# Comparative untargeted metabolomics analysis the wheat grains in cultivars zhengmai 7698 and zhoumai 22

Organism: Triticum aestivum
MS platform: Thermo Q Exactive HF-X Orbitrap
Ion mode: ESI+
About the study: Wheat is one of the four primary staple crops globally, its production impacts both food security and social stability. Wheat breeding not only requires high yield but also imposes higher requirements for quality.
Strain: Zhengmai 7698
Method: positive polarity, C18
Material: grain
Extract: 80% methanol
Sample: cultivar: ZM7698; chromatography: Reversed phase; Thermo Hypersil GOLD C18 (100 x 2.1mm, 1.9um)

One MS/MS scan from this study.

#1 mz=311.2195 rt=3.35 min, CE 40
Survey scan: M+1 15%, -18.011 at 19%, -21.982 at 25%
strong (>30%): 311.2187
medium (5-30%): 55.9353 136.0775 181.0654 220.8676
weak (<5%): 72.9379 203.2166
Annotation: Best ion formula, uncertain: C16H32NaO4+. Another ion of the same compound would help confirm this.
